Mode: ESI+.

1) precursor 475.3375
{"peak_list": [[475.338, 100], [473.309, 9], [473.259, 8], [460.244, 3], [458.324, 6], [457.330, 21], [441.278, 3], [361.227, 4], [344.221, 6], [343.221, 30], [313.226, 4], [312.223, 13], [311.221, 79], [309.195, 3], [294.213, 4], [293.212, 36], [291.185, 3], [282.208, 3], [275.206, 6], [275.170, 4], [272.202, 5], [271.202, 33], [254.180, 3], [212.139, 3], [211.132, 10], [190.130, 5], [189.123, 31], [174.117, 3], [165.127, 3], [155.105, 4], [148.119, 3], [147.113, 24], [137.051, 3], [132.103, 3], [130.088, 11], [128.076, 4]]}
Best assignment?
Mass differences fit H2O to 457.330. No formula scored well. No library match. RT 3.4 min.

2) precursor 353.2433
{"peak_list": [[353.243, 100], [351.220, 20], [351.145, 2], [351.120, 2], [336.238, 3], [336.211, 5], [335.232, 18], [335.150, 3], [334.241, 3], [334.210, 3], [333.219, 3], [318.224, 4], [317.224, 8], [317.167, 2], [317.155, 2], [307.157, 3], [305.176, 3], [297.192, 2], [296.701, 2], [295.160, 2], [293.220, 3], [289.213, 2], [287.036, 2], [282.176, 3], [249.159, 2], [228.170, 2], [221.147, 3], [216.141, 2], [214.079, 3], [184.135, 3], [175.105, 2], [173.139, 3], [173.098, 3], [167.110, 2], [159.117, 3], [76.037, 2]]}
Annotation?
Mass differences fit H2O to 335.232, 2 H2O to 317.224. No formula scored well. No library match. RT 3.4 min.

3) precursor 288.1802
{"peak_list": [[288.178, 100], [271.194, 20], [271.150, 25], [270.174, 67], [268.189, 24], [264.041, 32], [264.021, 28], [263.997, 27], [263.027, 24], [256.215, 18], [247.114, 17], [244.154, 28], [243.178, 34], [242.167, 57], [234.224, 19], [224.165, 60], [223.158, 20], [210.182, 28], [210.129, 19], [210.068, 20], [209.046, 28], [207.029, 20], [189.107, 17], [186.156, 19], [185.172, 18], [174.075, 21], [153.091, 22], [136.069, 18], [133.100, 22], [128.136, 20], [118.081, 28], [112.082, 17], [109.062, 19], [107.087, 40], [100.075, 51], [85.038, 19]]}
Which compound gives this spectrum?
Best ion formula, uncertain: C14H26NO5+. This spectrum alone may not be enough to confirm it. RT 3.4 min.

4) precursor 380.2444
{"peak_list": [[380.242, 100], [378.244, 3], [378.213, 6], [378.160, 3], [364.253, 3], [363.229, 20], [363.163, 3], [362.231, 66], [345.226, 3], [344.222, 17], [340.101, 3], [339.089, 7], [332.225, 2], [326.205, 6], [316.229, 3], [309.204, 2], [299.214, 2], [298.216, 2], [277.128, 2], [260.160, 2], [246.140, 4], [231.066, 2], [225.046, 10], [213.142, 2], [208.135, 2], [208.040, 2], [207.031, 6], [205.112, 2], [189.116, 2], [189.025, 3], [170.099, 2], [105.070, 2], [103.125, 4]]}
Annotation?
Mass differences fit 2 H2O to 344.222. By mass alone: 103.125 C5H15N2+. No formula scored well. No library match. RT 3.4 min.

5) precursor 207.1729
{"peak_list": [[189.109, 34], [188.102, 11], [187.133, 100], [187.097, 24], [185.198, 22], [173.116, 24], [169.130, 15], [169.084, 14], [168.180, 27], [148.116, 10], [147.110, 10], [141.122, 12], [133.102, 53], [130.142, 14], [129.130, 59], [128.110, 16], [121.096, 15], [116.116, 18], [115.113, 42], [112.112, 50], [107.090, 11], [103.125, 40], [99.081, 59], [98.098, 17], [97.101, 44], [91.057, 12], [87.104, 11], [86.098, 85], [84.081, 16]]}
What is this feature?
By mass alone: 115.113 C7H15O+, 103.125 C5H15N2+, 97.101 C7H13+, 86.098 C5H12N+. No formula scored well. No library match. RT 3.4 min.

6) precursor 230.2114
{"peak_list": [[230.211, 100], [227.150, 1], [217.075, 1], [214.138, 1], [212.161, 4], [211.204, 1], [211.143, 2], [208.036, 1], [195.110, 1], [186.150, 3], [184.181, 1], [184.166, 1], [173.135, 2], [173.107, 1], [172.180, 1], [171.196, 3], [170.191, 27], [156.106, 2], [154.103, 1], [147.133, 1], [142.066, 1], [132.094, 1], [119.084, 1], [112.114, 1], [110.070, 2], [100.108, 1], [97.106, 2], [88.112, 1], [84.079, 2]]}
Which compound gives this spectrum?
Ion C13H28NO2+, likely [M+H]+ of C13H27NO2; structure open. Confidence 0.83. RT 3.4 min.
Peak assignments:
  m/z 84.079 C5H10N+
  m/z 88.112 C5H14N+
  m/z 170.191 C11H24N+
  m/z 186.150 C10H20NO2+
  m/z 230.211 C13H28NO2+ (precursor)

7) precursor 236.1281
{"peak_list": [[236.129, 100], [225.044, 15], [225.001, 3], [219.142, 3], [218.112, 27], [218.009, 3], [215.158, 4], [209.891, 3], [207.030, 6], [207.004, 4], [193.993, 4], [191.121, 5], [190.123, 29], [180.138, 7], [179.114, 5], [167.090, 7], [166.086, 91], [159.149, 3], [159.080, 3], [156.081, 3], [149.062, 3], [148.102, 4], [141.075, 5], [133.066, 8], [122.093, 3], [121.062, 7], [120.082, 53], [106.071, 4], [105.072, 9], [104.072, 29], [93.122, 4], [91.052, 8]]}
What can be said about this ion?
Ion C13H18NO3+, likely [M+H]+ of C13H17NO3; structure open. Class: Carboxylic acids and derivatives. Confidence 0.83. RT 3.4 min.
Peak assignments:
  m/z 104.072 C4H10NO2+
  m/z 120.082 C8H10N+
  m/z 133.066 C9H9O+
  m/z 166.086 C9H12NO2+
  m/z 180.138 C11H18NO+
  m/z 190.123 C12H16NO+
  m/z 236.129 C13H18NO3+ (precursor)
Ranked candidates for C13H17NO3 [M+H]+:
  Phe-C4:0, CCCC(=O)NC(Cc1ccccc1)C(=O)O: 0.18
  2-(2-methylpropanoylamino)-3-phenylpropanoic acid, CC(C)C(=O)NC(Cc1ccccc1)C(=O)O: 0.13
  something else: 0.69

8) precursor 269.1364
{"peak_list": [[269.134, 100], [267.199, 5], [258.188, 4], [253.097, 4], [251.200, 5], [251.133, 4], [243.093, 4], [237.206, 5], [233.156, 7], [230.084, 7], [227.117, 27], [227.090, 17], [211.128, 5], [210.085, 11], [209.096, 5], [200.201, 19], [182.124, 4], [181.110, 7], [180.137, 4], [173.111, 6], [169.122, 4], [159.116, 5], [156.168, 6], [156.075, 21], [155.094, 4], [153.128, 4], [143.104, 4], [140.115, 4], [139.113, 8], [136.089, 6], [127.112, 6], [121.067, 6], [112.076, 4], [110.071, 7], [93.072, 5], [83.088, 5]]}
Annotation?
Ion formula C12H22NaO5+; adduct and structure open. Another ion of the same compound would help confirm this. RT 3.5 min.

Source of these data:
Source given for the study: environmental samples
Mass spectrometer: maXis
Method: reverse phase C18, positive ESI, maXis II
Treatment: cadaver decomposition
Material: soil swab near human cadaver
Setting: semi-arid steppe facility
Study: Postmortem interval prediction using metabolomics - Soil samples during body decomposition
